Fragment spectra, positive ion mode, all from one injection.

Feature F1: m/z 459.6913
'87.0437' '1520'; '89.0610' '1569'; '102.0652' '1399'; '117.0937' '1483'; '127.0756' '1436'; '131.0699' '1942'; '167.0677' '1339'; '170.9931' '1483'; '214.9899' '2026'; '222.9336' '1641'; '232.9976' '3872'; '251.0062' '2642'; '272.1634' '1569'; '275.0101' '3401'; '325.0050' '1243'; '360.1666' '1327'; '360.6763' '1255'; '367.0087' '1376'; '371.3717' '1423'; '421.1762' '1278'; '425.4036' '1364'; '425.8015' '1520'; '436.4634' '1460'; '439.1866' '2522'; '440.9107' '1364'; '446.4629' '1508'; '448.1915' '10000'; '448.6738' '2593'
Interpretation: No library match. No formula scored well. Small ions: 89.0610 C4H9O2+, 87.0437 C4H7O2+. Possible markers: 89.0610 (polyethylene glycol unit). It comes off at 255 s.

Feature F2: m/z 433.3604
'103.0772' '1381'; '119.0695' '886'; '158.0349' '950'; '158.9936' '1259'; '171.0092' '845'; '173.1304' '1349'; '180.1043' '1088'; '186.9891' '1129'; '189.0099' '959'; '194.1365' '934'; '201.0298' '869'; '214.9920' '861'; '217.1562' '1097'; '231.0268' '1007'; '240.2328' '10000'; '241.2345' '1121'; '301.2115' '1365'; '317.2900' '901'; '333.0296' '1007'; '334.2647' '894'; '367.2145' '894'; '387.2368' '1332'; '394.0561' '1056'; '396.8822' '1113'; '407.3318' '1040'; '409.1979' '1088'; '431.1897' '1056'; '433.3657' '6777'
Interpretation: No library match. No formula scored well. Small ions: 119.0695 C5H11O3+, 103.0772 C5H11O2+. It comes off at 265 s.

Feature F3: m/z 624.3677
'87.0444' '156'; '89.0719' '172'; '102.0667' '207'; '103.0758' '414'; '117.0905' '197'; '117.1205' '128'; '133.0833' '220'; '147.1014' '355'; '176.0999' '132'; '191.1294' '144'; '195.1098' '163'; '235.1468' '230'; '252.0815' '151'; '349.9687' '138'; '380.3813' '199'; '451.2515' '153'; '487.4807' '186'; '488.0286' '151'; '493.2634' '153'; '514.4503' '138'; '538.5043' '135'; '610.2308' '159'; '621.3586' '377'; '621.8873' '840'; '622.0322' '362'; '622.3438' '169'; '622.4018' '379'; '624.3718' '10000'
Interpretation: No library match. No formula scored well. Small ions: 89.0719 C3H9N2O+, 87.0444 C4H7O2+. It comes off at 272 s.

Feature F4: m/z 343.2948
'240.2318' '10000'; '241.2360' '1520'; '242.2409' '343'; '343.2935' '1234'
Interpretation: The ion is C19H39N2O3+. Class: Carboxylic acids and derivatives. This scan alone may not settle the call. It comes off at 280 s.
Annotated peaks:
  240.2318 C15H30NO+ (C4H9NO2 lost)
  343.2935 precursor

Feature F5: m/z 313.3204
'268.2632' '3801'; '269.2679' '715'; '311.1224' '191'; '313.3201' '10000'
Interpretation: Best ion formula, uncertain: C19H41N2O+. This scan alone may not settle the call. It comes off at 318 s.
Annotated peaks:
  268.2632 C17H34NO+ (C2H7N lost)
  313.3201 precursor
Possible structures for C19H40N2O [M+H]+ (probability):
  N-[3-(dimethylamino)propyl]tetradecanamide, CCCCCCCCCCCCCC(=O)NCCCN(C)C, p=0.12
  N-[2-(dimethylamino)ethyl]pentadecanamide, CCCCCCCCCCCCCCC(=O)NCCN(C)C, p=0.06
  none of these, p=0.82

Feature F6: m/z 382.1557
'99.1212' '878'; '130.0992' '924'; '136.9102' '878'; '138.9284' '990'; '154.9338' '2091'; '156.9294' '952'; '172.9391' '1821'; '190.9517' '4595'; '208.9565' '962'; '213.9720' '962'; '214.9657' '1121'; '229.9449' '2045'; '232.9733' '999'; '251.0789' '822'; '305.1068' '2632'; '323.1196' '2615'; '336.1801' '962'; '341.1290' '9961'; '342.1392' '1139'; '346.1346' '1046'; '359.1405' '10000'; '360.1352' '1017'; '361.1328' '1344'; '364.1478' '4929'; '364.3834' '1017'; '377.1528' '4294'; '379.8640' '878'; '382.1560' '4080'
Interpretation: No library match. No formula scored well. Losses from the precursor: H2O to 364.1478, 2 H2O to 346.1346. It comes off at 323 s.

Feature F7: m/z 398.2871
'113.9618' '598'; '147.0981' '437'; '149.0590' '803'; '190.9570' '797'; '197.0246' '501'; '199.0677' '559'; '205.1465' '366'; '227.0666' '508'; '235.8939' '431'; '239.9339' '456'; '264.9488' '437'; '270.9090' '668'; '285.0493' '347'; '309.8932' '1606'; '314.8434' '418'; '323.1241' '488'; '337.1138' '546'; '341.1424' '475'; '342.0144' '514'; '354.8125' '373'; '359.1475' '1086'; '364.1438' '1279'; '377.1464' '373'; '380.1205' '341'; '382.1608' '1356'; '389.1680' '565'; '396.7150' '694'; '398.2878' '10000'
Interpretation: The ion is C20H41NNaO5+. Another ion of the same compound would help confirm this. It comes off at 326 s.

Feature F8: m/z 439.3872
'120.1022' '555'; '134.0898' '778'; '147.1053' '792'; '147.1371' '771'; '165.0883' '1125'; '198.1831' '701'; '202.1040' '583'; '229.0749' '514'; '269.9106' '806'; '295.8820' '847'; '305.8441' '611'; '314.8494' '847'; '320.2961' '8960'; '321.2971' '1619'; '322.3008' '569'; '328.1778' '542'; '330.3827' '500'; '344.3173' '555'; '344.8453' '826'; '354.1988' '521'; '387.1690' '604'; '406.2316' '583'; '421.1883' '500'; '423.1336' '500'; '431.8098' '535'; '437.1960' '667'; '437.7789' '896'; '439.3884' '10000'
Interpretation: Tentatively CCCCCC=CCC=CCCCCCCCC(=O)NCCC[N+](C)(C)CC(O)CO or a related isomer (C26H51N2O3, [M]+). This scan alone may not settle the call. It comes off at 329 s.
Annotated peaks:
  120.1022 C5H14NO2+
  147.1371 C8H19O2+
  198.1831 C12H24NO+
  320.2961 C21H38NO+ (C5H13NO2 lost)
  344.3173 C20H42NO3+ (C6H9N lost)
  439.3884 precursor
Possible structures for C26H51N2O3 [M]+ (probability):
  CCCCCC=CCC=CCCCCCCCC(=O)NCCC[N+](C)(C)CC(O)CO, p=0.53
  none of these, p=0.47

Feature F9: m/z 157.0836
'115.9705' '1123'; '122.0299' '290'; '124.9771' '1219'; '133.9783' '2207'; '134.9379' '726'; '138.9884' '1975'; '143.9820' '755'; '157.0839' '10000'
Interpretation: Likely inorganic or metal-containing ion. It comes off at 337 s.

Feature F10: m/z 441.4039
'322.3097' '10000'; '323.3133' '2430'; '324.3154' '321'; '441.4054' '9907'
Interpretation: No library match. Candidate ion formulas, none certain: C26H53N2O3+ (43% of fragment height). It comes off at 348 s.

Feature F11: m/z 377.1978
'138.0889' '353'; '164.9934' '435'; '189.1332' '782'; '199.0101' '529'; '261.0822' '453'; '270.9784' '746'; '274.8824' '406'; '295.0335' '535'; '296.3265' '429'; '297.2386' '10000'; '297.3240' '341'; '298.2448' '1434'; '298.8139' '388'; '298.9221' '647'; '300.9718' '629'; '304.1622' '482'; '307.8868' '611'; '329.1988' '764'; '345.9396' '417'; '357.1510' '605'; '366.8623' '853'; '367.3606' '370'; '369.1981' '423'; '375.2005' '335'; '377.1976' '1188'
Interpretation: C16H34NaO6S+; most likely C16H34O6S as [M+Na]+. No structure assigned. This scan alone may not settle the call. It comes off at 362 s.
Annotated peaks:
  189.1332 C10H21OS+ (C6H13NaO5 lost)
  297.2386 C16H34NaO3+ (SO3 lost)
  377.1976 precursor
Possible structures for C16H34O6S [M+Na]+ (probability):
  2-(2-dodecoxyethoxy)ethyl hydrogen sulfate, CCCCCCCCCCCCOCCOCCOS(=O)(=O)O, p=0.28
  none of these, p=0.72

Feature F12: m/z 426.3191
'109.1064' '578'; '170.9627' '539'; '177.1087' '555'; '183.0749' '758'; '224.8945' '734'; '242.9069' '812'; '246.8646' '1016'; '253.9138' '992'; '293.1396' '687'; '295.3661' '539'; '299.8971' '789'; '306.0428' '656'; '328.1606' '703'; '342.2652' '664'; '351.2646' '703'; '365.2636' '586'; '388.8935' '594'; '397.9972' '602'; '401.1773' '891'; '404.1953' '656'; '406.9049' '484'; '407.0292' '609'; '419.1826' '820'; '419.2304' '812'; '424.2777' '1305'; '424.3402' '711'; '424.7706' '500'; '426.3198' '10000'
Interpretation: Best ion formula, uncertain: C22H45NNaO5+. Another ion of the same compound would help confirm this. It comes off at 367 s.

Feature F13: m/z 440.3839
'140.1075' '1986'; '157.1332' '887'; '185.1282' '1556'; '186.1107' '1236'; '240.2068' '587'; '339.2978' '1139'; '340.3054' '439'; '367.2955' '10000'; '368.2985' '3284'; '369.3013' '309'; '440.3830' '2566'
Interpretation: Tentatively CCCCCCCCCCCC(=O)NC(CCC(=O)NCCCC)C(=O)NCCCC or a related isomer (C25H49N3O3, [M+H]+). It comes off at 390 s.
Annotated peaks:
  140.1075 C8H14NO+
  157.1332 C8H17N2O+
  185.1282 C9H17N2O2+
  186.1107 C9H16NO3+
  240.2068 C13H26N3O+
  339.2978 C20H39N2O2+ (C5H11NO lost)
  367.2955 C21H39N2O3+ (C4H11N lost)
  440.3830 precursor
Possible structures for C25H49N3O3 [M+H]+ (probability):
  CCCCCCCCCCCC(=O)NC(CCC(=O)NCCCC)C(=O)NCCCC, p=0.56
  none of these, p=0.44

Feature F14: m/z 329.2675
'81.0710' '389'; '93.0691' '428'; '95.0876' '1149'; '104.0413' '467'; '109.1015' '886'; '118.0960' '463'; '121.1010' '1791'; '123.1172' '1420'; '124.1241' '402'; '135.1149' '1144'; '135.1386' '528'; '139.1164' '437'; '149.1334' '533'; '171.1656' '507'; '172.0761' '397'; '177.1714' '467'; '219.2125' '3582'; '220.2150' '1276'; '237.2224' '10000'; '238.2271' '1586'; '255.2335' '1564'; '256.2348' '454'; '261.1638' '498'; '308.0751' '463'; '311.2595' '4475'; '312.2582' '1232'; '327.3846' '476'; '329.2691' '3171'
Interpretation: Likely the lipid MG 16:1 (C19H36O4, [M+H]+). It comes off at 405 s.
Annotated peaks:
  93.0691 C7H9+
  109.1015 C8H13+
  121.1010 C9H13+
  123.1172 C9H15+
  149.1334 C11H17+ (C8H20O4 lost)
  219.2125 C16H27+ (C3H10O4 lost)
  237.2224 C16H29O+ (C3H8O3 lost)
  255.2335 C16H31O2+ (C3H6O2 lost)
  311.2595 C19H35O3+ (H2O lost)
  329.2691 precursor

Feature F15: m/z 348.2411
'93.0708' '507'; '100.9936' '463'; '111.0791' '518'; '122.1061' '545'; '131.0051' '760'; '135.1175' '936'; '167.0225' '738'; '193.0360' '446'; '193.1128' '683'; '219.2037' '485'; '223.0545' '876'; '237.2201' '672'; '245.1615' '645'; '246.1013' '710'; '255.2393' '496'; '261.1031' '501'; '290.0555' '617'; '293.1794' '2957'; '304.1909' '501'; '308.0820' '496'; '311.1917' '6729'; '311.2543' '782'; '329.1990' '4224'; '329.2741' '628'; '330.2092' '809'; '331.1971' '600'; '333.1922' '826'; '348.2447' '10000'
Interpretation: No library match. No formula scored well. Small ions: 135.1175 C10H15+, 93.0708 C7H9+. It comes off at 406 s.

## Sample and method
Organism or sample type: Homo sapiens
MS platform: maXis
Study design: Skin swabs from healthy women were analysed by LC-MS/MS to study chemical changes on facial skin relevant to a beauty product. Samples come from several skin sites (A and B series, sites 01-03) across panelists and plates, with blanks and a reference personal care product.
Sample metadata: material: facial skin swab; clinical group: healthy; method: C18 reverse phase, ESI positive, maXis; extract: ethanol-water 1:1
Data set: Shiseido skin samples
